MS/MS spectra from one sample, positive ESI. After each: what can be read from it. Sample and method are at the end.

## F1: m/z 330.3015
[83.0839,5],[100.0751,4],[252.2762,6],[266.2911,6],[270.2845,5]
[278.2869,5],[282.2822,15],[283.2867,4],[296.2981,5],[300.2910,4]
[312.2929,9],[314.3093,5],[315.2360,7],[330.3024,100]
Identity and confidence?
Tentative composition C19H40NO3+. It comes off at 7.2 min.

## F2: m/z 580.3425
[76.0208,9] <C2H6NS+>,[81.0691,14] <C6H9+>,[95.0853,5] <C7H11+>,[121.1017,7] <C9H13+>,[144.0124,4] <C5H6NO2S+>
[149.1341,7] <C11H17+>,[162.0235,21] <C5H8NO3S+>,[179.0503,50],[180.0504,4],[233.0605,15]
[291.0674,4],[308.0929,33],[451.2991,11],[580.3425,100] <C30H50N3O6S+ (precursor)>
Annotation?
Tentatively CC(C)=CCCC(C)=CCCC(C)=CCCC(C)=CCSCC(NC(=O)CCC(N)C(=O)O)C(=O)NCC(=O)O or a related isomer (C30H49N3O6S, [M+H]+). Class: Carboxylic acids and derivatives. It comes off at 7.4 min.
Candidates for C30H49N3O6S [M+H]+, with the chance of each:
- CC(C)=CCCC(C)=CCCC(C)=CCCC(C)=CCSCC(NC(=O)CCC(N)C(=O)O)C(=O)NCC(=O)O (65%)
- CC(C)=CCCC(C)=CCCC(C)=CCCC(C)=CCNC(CCC(=O)NC(CS)C(=O)NCC(=O)O)C(=O)O (9%)
- not listed (26%)

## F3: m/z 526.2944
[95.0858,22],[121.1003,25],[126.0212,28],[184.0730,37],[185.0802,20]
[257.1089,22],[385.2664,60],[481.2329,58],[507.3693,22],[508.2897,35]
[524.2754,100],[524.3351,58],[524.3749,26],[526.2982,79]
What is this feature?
Ion formula C27H45NO7P+; adduct and structure open. This scan alone may not settle the call. It comes off at 7.3 min.

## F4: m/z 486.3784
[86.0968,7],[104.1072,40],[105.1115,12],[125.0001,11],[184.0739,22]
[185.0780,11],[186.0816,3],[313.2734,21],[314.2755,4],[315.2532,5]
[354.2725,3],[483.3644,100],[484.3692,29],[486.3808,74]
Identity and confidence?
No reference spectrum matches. Formula: undetermined. Low-mass fragments fit 104.1072 C5H14NO+, 86.0968 C5H12N+. Often a marker: 104.1072 (choline); isomers are possible. It comes off at 7.8 min.

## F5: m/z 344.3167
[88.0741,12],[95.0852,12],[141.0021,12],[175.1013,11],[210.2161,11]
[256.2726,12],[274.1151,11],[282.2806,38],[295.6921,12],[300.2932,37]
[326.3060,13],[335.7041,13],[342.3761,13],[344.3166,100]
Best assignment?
Tentative composition C20H42NO3+. It comes off at 7.3 min.

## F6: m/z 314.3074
[95.0859,7] <C7H11+>,[109.1058,6],[133.1067,4],[151.0470,5],[156.1437,4]
[171.1070,4],[184.0762,7],[185.0982,4],[186.0563,4],[278.2879,5] <C19H36N+ (2 H2O lost)>
[296.2984,100] <C19H38NO+ (H2O lost)>,[297.2999,23],[298.2385,5],[314.3062,7] <C19H40NO2+ (precursor)>
Annotation?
Ion C19H40NO2+, likely [M+H]+ of C19H39NO2; structure open. It comes off at 7.4 min.

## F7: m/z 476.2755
[120.9630,5],[249.1877,5] <C16H25O2+>,[308.2993,5] <C20H38NO+ (CH6NaO6P lost)>,[308.9508,5],[313.2180,4]
[313.2766,18] <C19H37O3+ (C2H7NNaO4P lost)>,[337.2723,6] <C19H38NaO3+ (C2H6NO4P lost)>,[339.2909,26] <C19H40NaO3+ (C2H4NO4P lost)>,[415.2229,9] <C19H37NaO6P+ (C2H7NO lost)>,[433.2300,46] <C19H39NaO7P+ (C2H5N lost)>
[434.2406,22],[435.2420,7],[449.2010,5],[476.2759,100] <C21H44NNaO7P+ (precursor)>
What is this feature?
A weak lead: LPE 16:0, C21H44NO7P, [M+Na]+. It comes off at 7.5 min.

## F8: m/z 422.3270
[79.0546,5] <C6H7+>,[81.0674,5],[85.0279,17] <C4H5O2+>,[123.0832,2],[149.0950,3] <C10H13O+>
[169.0944,3],[177.1273,3] <C12H17O+>,[213.1666,2] <C16H21+>,[252.2721,11] <C17H34N+ (C8H10O4 lost)>,[270.2765,3]
[384.2947,3],[406.2651,2],[420.2762,3],[422.3292,100] <C25H44NO4+ (precursor)>
What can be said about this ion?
Tentative composition C25H44NO4+. This scan alone may not settle the call. It comes off at 7.3 min.

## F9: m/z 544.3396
[124.9991,5] <C2H6O4P+>,[184.0748,100],[185.0786,6],[542.3235,2],[544.3386,38] <C28H51NO7P+ (precursor)>
Which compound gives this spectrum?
A weak lead: LPC 20:4, C28H50NO7P, [M+H]+. It comes off at 7.2 min.

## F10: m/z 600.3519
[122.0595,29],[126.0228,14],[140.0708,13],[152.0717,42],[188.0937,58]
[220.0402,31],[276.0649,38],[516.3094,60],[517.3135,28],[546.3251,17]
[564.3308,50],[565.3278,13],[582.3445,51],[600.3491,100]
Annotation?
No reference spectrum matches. Candidate ion formulas, none certain: C29H50N3O10+, score 0.25. Losses from the precursor: H2O to 582.3445, 2 H2O to 564.3308. It comes off at 7.5 min.

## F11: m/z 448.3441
[85.0284,25] <C4H5O2+>,[93.0696,5] <C7H9+>,[95.0859,3] <C7H11+>,[109.0995,5],[145.1083,3]
[157.0452,5],[187.1500,4] <C14H19+>,[315.2410,3],[332.2194,3],[389.2723,4] <C24H37O4+ (C3H9N lost)>
[428.2458,4],[428.3245,3],[446.3380,4],[448.3426,100] <C27H46NO4+ (precursor)>
Annotation?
Tentative composition C27H46NO4+. It comes off at 7.7 min.

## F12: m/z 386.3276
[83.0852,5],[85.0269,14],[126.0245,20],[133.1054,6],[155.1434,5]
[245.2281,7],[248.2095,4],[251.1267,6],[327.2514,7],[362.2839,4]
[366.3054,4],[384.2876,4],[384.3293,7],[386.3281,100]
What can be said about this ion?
Tentative composition C22H44NO4+. This scan alone may not settle the call. It comes off at 7.6 min.

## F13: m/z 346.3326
[81.0702,3] <C6H9+>,[88.0750,4] <C4H10NO+>,[252.2670,4] <C17H34N+ (C3H10O3 lost)>,[270.2838,7],[280.2976,3]
[282.2801,17] <C18H36NO+ (C2H8O2 lost)>,[292.2999,5] <C20H38N+ (3 H2O lost)>,[300.2920,20] <C18H38NO2+ (C2H6O lost)>,[301.2966,5],[310.3119,23] <C20H40NO+ (2 H2O lost)>
[328.3225,12] <C20H42NO2+ (H2O lost)>,[329.3257,5],[344.3172,46],[346.3323,100] <C20H44NO3+ (precursor)>
What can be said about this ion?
Ion C20H44NO3+, likely [M+H]+ of C20H43NO3; structure open. It comes off at 7.6 min.

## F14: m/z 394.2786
[81.0700,21] <C6H9+>,[95.0852,28] <C7H11+>,[107.0848,23] <C8H11+>,[121.1015,22] <C9H13+>,[122.0263,100] <C3H8NO2S+>
[122.1077,13],[123.1175,35] <C9H15+>,[135.1181,31] <C10H15+>,[137.1335,23] <C10H17+>,[149.1355,23]
[175.1494,13] <C13H19+>,[177.1667,17],[273.2523,17],[394.2733,17]
Annotation?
Tentative composition C23H40NO2S+. It comes off at 7.7 min.
Candidates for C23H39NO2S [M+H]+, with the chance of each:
- S-geranylgeranyl-cysteine, CC(C)=CCCC(C)=CCCC(C)=CCCC(C)=CCSCC(N)C(=O)O (39%)
- CC(C)=CCCC(C)=CCCC(C)=CCCC(C)=CCOC(=O)C(N)CS (5%)
- CC(C)=CCCC(C)=CCCC(C)=CCCC(C)=CCOC(=S)NC(C)O (4%)
- not listed (52%)

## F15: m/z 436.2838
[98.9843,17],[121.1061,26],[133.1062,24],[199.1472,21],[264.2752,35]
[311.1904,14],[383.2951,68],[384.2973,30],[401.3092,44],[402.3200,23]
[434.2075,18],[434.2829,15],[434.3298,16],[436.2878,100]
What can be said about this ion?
Ion formula C21H43NO6P+; adduct and structure open. This scan alone may not settle the call. Some main peaks are unassigned, so the spectrum may be mixed. It comes off at 7.3 min.

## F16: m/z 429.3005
[123.1193,5] <C9H15+>,[131.0858,5] <C10H11+>,[145.1005,6] <C11H13+>,[173.0977,5] <C12H13O+>,[181.1048,6]
[183.1173,7] <C14H15+>,[195.1194,6] <C15H15+>,[211.1512,5] <C16H19+>,[213.1303,6] <C15H17O+>,[353.2450,14] <C24H33O2+ (C3H8O2 lost)>
[393.2782,12] <C27H37O2+ (2 H2O lost)>,[411.2881,21] <C27H39O3+ (H2O lost)>,[412.2933,12],[429.3014,100] <C27H41O4+ (precursor)>
Annotation?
Tentative composition C27H41O4+. It comes off at 7.3 min.

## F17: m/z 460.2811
[145.9981,4] <C2H6NNaO3P+>,[154.9444,4],[176.9922,18] <C3H7NaO5P+>,[177.0726,4],[194.9997,4]
[266.2849,3] <C18H36N+ (C3H8NaO6P lost)>,[274.7253,3],[399.2406,3],[417.2400,40] <C19H39NaO6P+ (C2H5N lost)>,[418.2414,15]
[438.2989,3],[451.2152,5],[457.3647,4],[460.2817,100] <C21H44NNaO6P+ (precursor)>
Which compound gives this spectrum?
Tentative composition C21H44NNaO6P+. It comes off at 7.8 min.

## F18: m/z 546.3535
[104.1064,18] <C5H14NO+>,[125.0022,7] <C2H6O4P+>,[146.9826,3],[184.0750,81],[185.0778,7]
[223.1635,3],[276.0860,3],[339.2874,3],[498.9836,3],[528.3378,5]
[529.3474,5],[543.3448,3],[544.3312,12],[546.3550,100] <C28H53NO7P+ (precursor)>
What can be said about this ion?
A weak lead: LPC 20:3, C28H52NO7P, [M+H]+. This scan alone may not settle the call. It comes off at 7.6 min.

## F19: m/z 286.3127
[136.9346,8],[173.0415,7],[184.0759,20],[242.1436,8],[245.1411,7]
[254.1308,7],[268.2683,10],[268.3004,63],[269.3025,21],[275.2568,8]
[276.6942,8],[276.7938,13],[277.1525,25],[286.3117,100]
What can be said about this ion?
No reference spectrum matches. Formula: undetermined. Losses from the precursor: H2O to 268.3004. It comes off at 7.7 min.

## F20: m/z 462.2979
[119.0836,4],[130.0498,10] <C5H8NO3+>,[136.0630,4],[149.1356,4],[155.0124,7]
[247.2424,6] <C18H31+>,[290.2836,18] <C20H36N+ (C3H9O6P lost)>,[291.2883,5],[308.2966,19] <C20H38NO+ (C3H7O5P lost)>,[310.2981,4]
[325.2768,7] <C20H37O3+ (C3H8NO3P lost)>,[444.2877,7] <C23H43NO5P+ (H2O lost)>,[460.3336,7],[462.3008,100] <C23H45NO6P+ (precursor)>
Which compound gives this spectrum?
Tentative composition C23H45NO6P+. This scan alone may not settle the call. It comes off at 7.5 min.

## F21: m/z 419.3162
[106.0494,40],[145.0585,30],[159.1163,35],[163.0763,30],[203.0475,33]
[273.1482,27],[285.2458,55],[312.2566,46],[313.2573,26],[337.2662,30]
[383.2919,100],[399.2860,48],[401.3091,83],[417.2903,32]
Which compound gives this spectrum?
Tentative composition C26H43O4+. It comes off at 7.2 min.

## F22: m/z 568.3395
[86.0960,5] <C5H12N+>,[104.1069,20] <C5H14NO+>,[125.0004,3] <C2H6O4P+>,[146.9811,4],[184.0747,36]
[185.0808,4],[247.1771,3],[313.2753,3] <C19H37O3+>,[507.2498,9],[565.3241,5]
[565.3735,4],[566.2480,4],[566.3182,18],[568.3390,100] <C30H51NO7P+ (precursor)>
What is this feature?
A weak lead: LPC 22:6, C30H50NO7P, [M+H]+. It comes off at 7.4 min.

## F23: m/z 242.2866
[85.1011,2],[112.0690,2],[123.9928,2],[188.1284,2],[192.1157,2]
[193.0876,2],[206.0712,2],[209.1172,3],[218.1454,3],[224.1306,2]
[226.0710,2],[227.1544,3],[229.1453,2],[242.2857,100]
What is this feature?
Tentative composition C16H36N+. This scan alone may not settle the call. It comes off at 7.7 min.

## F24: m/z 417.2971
[81.0697,24] <C6H9+>,[106.0504,55] <C3H8NO3+>,[119.0840,38] <C4H11N2O2+>,[135.1187,26] <C10H15+>,[145.0643,25] <C10H9O+>
[147.1157,22] <C11H15+>,[163.0697,24],[237.2256,48],[266.2498,22] <C17H32NO+ (C4H9NO5 lost)>,[312.2556,100] <C18H34NO3+ (C3H7NO3 lost)>
[383.2985,42],[399.2871,66] <C21H39N2O5+ (H2O lost)>,[400.2882,24],[401.3071,21]
What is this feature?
Ion C21H41N2O6+, likely [M+H]+ of C21H40N2O6; structure open. Class: Carboxylic acids and derivatives. This scan alone may not settle the call. It comes off at 7.3 min.
Candidates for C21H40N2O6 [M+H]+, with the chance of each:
- CCCCCCCCCCCCCC(O)CC(=O)NCC(=O)NC(CO)C(=O)O (in silico) (18%)
- CC(C)CCCCCCCCCCC(O)CC(=O)NCC(=O)NC(CO)C(=O)O (in silico) (3%)
- not listed (79%)

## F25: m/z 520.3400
[104.1072,21] <C5H14NO+>,[124.9996,16] <C2H6O4P+>,[146.9829,26],[184.0751,68],[313.2744,23] <C19H37O3+>
[314.2784,7],[433.2377,7] <C21H38O7P+ (C5H13N lost)>,[459.2498,27],[460.2560,10],[484.3785,5]
[485.3746,5],[517.3475,5],[518.3213,72],[520.3403,100] <C26H51NO7P+ (precursor)>
Identity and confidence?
Ion formula C26H51NO7P+; adduct and structure open. Class: Glycerophospholipids. It comes off at 7.4 min.

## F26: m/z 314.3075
[95.0866,6] <C7H11+>,[111.1188,6] <C8H15+>,[181.1598,3],[199.1312,3],[212.1093,4]
[268.3043,3] <C18H38N+ (CH2O2 lost)>,[271.1342,3],[278.1039,4],[278.2849,3] <C19H36N+ (2 H2O lost)>,[281.6967,4]
[284.2977,20] <C18H38NO+ (CH2O lost)>,[285.3071,3],[296.2946,18] <C19H38NO+ (H2O lost)>,[314.3077,100] <C19H40NO2+ (precursor)>
Annotation?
Ion C19H40NO2+, likely [M+H]+ of C19H39NO2; structure open. It comes off at 7.8 min.

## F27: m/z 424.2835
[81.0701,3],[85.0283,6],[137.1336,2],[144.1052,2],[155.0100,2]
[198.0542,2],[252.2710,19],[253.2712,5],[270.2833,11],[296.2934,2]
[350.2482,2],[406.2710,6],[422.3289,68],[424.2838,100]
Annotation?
Tentative composition C20H43NO6P+. It comes off at 7.3 min.

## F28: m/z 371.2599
[121.1020,6] <C9H13+>,[123.0820,7] <C8H11O+>,[135.1196,7],[149.0976,8] <C10H13O+>,[159.1217,5]
[161.0983,8] <C11H13O+>,[173.0985,5] <C12H13O+ (C12H22O2 lost)>,[175.1143,13] <C12H15O+ (C12H20O2 lost)>,[175.1480,6] <C13H19+ (C11H16O3 lost)>,[209.1519,6]
[235.1715,8] <C15H23O2+ (C9H12O lost)>,[257.1942,6] <C18H25O+ (C6H10O2 lost)>,[353.2479,14] <C24H33O2+ (H2O lost)>,[371.2593,100] <C24H35O3+ (precursor)>
Identity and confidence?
Tentative composition C24H35O3+. It comes off at 7.5 min.

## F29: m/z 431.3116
[83.0845,17] <C6H11+>,[106.0505,39] <C3H8NO3+>,[145.0606,47] <C5H9N2O3+>,[163.0723,26] <C5H11N2O4+>,[307.2638,30]
[326.2708,100] <C19H36NO3+ (C3H7NO3 lost)>,[327.2777,46],[397.3166,15],[413.2980,84] <C22H41N2O5+ (H2O lost)>,[414.2626,18]
[414.2950,14],[429.2081,20],[429.2676,24],[431.3177,35] <C22H43N2O6+ (precursor)>
Best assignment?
Tentative composition C22H43N2O6+. This scan alone may not settle the call. It comes off at 7.6 min.

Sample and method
Organism: Mus musculus
Instrument: maXis
Study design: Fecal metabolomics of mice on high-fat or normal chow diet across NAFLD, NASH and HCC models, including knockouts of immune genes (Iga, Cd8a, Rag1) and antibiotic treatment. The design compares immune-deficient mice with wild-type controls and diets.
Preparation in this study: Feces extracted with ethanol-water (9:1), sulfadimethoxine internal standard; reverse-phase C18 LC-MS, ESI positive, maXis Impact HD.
Health: NASH, obese, no b or t cells
Method: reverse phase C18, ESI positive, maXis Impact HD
Extract: ethanol-water (9:1)
Material: feces
Strain: C57Bl/6
Antibiotics: none
Treatment: high-fat diet
Time: 6 months
Project: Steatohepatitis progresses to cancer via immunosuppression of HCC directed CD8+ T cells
